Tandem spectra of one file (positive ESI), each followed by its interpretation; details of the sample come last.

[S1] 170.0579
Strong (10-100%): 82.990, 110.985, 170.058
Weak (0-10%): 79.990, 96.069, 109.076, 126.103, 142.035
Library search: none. Ranked ion formulas (unconfirmed): C4H13NO4P+ (score 0.48, explains 64%). Neutral losses: C3H9N to 110.985. Retention time: 19 s.

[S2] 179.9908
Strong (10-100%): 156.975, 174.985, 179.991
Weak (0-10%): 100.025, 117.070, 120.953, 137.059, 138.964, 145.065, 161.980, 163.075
Likely inorganic or metal-containing ion. This scan alone may not settle the call. Confidence 0.78. Retention time: 19 s.

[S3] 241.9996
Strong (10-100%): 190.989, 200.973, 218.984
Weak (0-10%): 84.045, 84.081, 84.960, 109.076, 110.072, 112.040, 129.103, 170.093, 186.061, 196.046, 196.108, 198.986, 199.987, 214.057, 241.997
Likely inorganic or metal-containing ion. Confidence 0.80. Retention time: 19 s.

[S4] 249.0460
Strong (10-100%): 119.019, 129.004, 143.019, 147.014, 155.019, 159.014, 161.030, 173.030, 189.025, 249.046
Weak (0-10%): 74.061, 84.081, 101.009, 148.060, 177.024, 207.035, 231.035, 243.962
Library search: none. No confident formula. Neutral losses: C2H4O2 to 189.025. Retention time: 20 s.

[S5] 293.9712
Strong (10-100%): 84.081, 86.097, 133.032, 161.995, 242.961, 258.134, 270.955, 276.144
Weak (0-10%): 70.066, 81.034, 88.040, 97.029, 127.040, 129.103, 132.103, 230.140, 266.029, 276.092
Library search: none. No confident formula. Fragments with one fitting formula: 86.097 C5H12N+, 84.081 C5H10N+. Retention time: 20 s.

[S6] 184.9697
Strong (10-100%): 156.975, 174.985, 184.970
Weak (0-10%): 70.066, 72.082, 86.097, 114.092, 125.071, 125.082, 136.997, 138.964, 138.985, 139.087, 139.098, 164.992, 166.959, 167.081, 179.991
Likely inorganic or metal-containing ion. Confidence 0.80. Retention time: 20 s.

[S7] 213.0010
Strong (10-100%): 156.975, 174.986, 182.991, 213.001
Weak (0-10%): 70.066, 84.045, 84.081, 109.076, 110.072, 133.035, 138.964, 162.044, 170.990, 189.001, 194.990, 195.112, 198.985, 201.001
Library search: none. No confident formula. Neutral losses: H2O to 194.990, CH2O to 182.991, C2H2O to 170.990, HPO3 to 133.035. Retention time: 21 s.

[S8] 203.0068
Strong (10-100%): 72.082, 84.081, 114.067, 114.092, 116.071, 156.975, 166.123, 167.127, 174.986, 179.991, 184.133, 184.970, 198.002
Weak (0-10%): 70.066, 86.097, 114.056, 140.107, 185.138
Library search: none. No confident formula. Retention time: 21 s.

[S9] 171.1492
Strong (10-100%): 72.082 [C4H10N+], 100.076 [C5H10NO+], 171.149 [precursor]
Weak (0-10%): 55.055, 70.066, 72.045, 84.045, 84.081, 86.097, 89.071, 96.069, 125.071, 130.050, 143.118, 153.102, 156.975
C9H19N2O+; most likely C9H18N2O as [M+H]+. No structure assigned. Confidence 0.73. Retention time: 22 s.
Candidates for C9H18N2O [M+H]+, with the chance of each: N-(3-pyrrolidin-1-ylpropyl)acetamide, CC(=O)NCCCN1CCCC1 (in silico) (0.11); not listed (0.89)

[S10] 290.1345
Strong (10-100%): 72.082 [C4H10N+], 86.097 [C5H12N+], 176.103 [C6H14N3O3+], 230.114 [C9H16N3O4+], 290.135 [precursor]
Weak (0-10%): 70.066 [C4H8N+], 74.061 [C3H8NO+], 84.081 [C5H10N+], 129.103 [C6H13N2O+], 130.098 [C5H12N3O+], 143.118 [C7H15N2O+], 173.129 [C8H17N2O2+], 175.119, 177.087 [C6H13N2O4+], 184.046, 244.129 [C10H18N3O4+], 272.123, 284.970
Best ion formula, uncertain: C11H20N3O6+. This scan alone may not settle the call. Confidence 0.76. Retention time: 22 s.

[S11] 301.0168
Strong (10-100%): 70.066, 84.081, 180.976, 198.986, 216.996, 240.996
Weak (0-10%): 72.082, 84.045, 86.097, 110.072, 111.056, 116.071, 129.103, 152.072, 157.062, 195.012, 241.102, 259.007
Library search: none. No confident formula. Neutral losses: C2H4O2 to 240.996. Fragments with one fitting formula: 84.081 C5H10N+, 70.066 C4H8N+. Commonly read as 70.066 (proline immonium), though other structures fit. Retention time: 22 s.

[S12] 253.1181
Strong (10-100%): 84.081 [C5H10N+], 85.065 [C5H9O+], 110.072, 123.056 [C6H7N2O+], 123.092 [C7H11N2+], 136.062, 136.076 [C8H10NO+], 137.046, 144.051, 150.055 [C8H8NO2+], 154.942, 162.061, 172.952, 186.062, 204.073, 207.112, 242.960, 253.119 [precursor]
C12H17N2O4+; most likely C12H16N2O4 as [M+H]+. No structure assigned. Confidence 0.80. Retention time: 22 s.

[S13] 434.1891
Strong (10-100%): 72.081 [C4H10N+], 127.087 [C6H11N2O+], 169.097 [C8H13N2O2+], 201.069 [C8H13N2O2S+], 323.157 [C12H27N4O2S2+], 434.189 [precursor]
Weak (0-10%): 70.066 [C4H8N+], 112.040 [C5H6NO2+], 112.112 [C7H14N+], 183.113 [C9H15N2O2+], 235.057 [C8H15N2O2S2+], 240.171 [C12H22N3O2+], 257.197 [C12H25N4O2+], 272.143 [C12H22N3O2S+], 306.130 [C12H24N3O2S2+], 374.168 [C15H28N5O2S2+], 392.179 [C15H30N5O3S2+], 416.179 [C17H30N5O3S2+]
C17H32N5O4S2+; most likely C17H31N5O4S2 as [M+H]+. No structure assigned. Confidence 0.87. Retention time: 25 s.

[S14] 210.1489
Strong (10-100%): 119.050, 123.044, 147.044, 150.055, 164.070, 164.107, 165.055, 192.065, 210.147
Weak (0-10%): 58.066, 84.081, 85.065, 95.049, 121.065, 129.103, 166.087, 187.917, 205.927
Best ion formula, uncertain: C12H20NO2+. Retention time: 25 s.

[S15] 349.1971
Strong (10-100%): 85.065 [C5H9O+], 128.107 [C7H14NO+], 174.113 [C8H16NO3+], 303.191 [C14H27N2O5+], 349.197 [precursor]
Weak (0-10%): 70.066, 72.081, 84.045, 84.081 [C5H10N+], 86.097 [C5H12N+], 91.922, 104.054, 129.103, 130.087, 148.097, 225.124, 295.165 [C15H23N2O4+], 304.112
C15H29N2O7+; most likely C15H28N2O7 as [M+H]+. No structure assigned. Class: Carboxylic acids and derivatives. Confidence 0.89. Retention time: 25 s.

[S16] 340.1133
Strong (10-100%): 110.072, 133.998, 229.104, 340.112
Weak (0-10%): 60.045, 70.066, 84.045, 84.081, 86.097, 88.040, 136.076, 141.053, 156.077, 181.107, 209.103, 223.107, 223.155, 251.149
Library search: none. No confident formula. Fragments with one fitting formula: 156.077 C6H10N3O2+, 136.076 C8H10NO+, 110.072 C5H8N3+, 88.040 C3H6NO2+, 86.097 C5H12N+, 84.081 C5H10N+, 84.045 C4H6NO+. Commonly read as 136.076 (tyrosine immonium), 110.072 (histidine immonium), 84.081 (lysine or pipecolate immonium), though other structures fit. Retention time: 26 s.

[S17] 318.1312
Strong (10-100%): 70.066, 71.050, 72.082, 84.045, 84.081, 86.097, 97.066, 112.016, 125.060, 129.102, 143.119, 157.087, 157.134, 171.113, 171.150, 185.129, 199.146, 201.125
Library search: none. No confident formula. Fragments with one fitting formula: 171.150 C9H19N2O+, 171.113 C8H15N2O2+, 157.134 C8H17N2O+, 157.087 C8H13O3+, 129.102 C6H13N2O+, 125.060 C7H9O2+, 97.066 C6H9O+, 86.097 C5H12N+, 84.081 C5H10N+, 72.082 C4H10N+. Commonly read as 86.097 (leucine or isoleucine immonium), 84.081 (lysine or pipecolate immonium), though other structures fit. Retention time: 26 s.

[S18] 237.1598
Strong (10-100%): 165.102 [C9H13N2O+], 237.160 [precursor]
Weak (0-10%): 70.066 [C4H8N+], 72.082 [C4H10N+], 81.034 [C5H5O+], 84.082 [C5H10N+], 86.097 [C5H12N+], 129.102 [C6H13N2O+], 146.060, 173.029, 191.040, 191.083, 191.118 [C11H15N2O+], 193.072, 196.046, 214.056, 219.112, 222.076
Best ion formula, uncertain: C13H21N2O2+. Confidence 0.84. Retention time: 28 s.

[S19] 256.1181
Strong (10-100%): 85.065 [C5H9O+], 126.055 [C6H8NO2+], 192.102 [C11H14NO2+], 210.112, 256.117 [precursor]
Weak (0-10%): 67.055 [C5H7+], 70.066 [C4H8N+], 84.081 [C5H10N+], 86.097 [C5H12N+], 108.044 [C6H6NO+], 112.087, 124.039 [C6H6NO2+], 129.102, 149.006, 157.108, 210.076 [C10H12NO4+], 211.155, 228.181
C12H18NO5+; most likely C12H17NO5 as [M+H]+. No structure assigned. Confidence 0.85. Retention time: 29 s.

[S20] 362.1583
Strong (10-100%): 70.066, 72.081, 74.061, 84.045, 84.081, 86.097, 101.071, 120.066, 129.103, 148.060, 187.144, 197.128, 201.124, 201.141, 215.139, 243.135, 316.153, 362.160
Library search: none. No confident formula. Neutral losses: CH2O2 to 316.153. Fragments with one fitting formula: 129.103 C6H13N2O+, 120.066 C4H10NO3+, 101.071 C4H9N2O+, 86.097 C5H12N+, 84.081 C5H10N+, 84.045 C4H6NO+, 74.061 C3H8NO+, 72.081 C4H10N+, 70.066 C4H8N+. Commonly read as 86.097 (leucine or isoleucine immonium), 84.081 (lysine or pipecolate immonium), 84.045 (glutamate or glutamine fragment), though other structures fit. Retention time: 30 s.

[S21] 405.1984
Strong (10-100%): 70.066 [C4H8N+], 84.082 [C5H10N+], 86.097 [C5H12N+], 359.194 [C15H27N4O6+], 405.198 [precursor]
Weak (0-10%): 72.082 [C4H10N+], 74.061 [C3H8NO+], 80.964, 105.056 [C4H9O3+], 110.072 [C5H8N3+], 129.103 [C6H13N2O+], 138.169, 159.077 [C6H11N2O3+], 189.086, 201.124 [C9H17N2O3+], 360.113
Tentatively DOTA, O=C(O)CN1CCN(CC(=O)O)CCN(CC(=O)O)CCN(CC(=O)O)CC1 (C16H28N4O8, [M+H]+). Class: Carboxylic acids and derivatives. Confidence 0.52. Retention time: 30 s.
Candidates for C16H28N4O8 [M+H]+, with the chance of each: DOTA, O=C(O)CN1CCN(CC(=O)O)CCN(CC(=O)O)CCN(CC(=O)O)CC1 (0.52); not listed (0.48)

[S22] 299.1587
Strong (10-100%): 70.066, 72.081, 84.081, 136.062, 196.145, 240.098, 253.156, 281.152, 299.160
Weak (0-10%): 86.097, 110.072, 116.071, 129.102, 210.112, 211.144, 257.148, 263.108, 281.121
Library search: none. No confident formula. Neutral losses: C2H2O to 257.148. Fragments with one fitting formula: 136.062 C5H6N5+, 129.102 C6H13N2O+, 116.071 C5H10NO2+, 110.072 C5H8N3+, 86.097 C5H12N+, 84.081 C5H10N+, 72.081 C4H10N+, 70.066 C4H8N+. Commonly read as 136.062 (protonated adenine), 110.072 (histidine immonium), 86.097 (leucine or isoleucine immonium), though other structures fit. Retention time: 30 s.

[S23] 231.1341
Strong (10-100%): 139.123 [C8H15N2+], 185.129 [C9H17N2O2+], 231.134 [precursor]
Weak (0-10%): 70.066 [C4H8N+], 72.081, 84.081, 85.077 [C4H9N2+], 114.055, 114.067, 116.071, 129.066, 130.074
Tentatively CC(C)C(NN1CCCC1C(=O)O)C(=O)O (C10H18N2O4, [M+H]+). Class: Carboxylic acids and derivatives. Confidence 0.70. Retention time: 33 s.
Candidates for C10H18N2O4 [M+H]+, with the chance of each: CC(C)C(NN1CCCC1C(=O)O)C(=O)O (0.70); 2-(1-carboxybutyldiazenyl)pentanoic acid, CCCC(N=NC(CCC)C(=O)O)C(=O)O (0.06); not listed (0.24)

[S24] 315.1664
Strong (10-100%): 84.081 [C5H10N+], 86.097 [C5H12N+], 269.161 [C12H21N4O3+], 315.166 [precursor]
Weak (0-10%): 55.069, 68.010, 70.066 [C4H8N+], 72.081 [C4H10N+], 84.045 [C4H6NO+], 114.067 [C4H8N3O+], 116.071 [C5H10NO2+], 129.102 [C6H13N2O+], 154.008, 212.103 [C9H14N3O3+], 221.128 [C12H17N2O2+], 240.221, 292.048, 297.147
Best ion formula, uncertain: C13H23N4O5+. This ion alone may not settle the call. Confidence 0.65. Retention time: 34 s.

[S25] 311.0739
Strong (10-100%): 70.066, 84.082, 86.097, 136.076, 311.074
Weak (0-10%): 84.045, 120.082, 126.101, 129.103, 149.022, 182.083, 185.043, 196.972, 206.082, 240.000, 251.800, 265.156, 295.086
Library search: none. No confident formula. Neutral losses: C6H10O5 to 149.022. Fragments with one fitting formula: 129.103 C6H13N2O+, 120.082 C8H10N+, 86.097 C5H12N+. Commonly read as 120.082 (phenylalanine immonium), 86.097 (leucine or isoleucine immonium), though other structures fit. Retention time: 35 s.

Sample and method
Organism: Homo sapiens
Acquired on: Q Exactive
Run details: time: visit T3; method: C18 reverse phase, ESI positive, Q Exactive; treatment: anti-inflammatory diet; clinical group: rheumatoid arthritis; material: feces; extract: methanol-water (1:1)
Dataset: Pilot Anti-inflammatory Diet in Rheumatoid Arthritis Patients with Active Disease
Keywords: rheumatoid arthritis, diet
Accession: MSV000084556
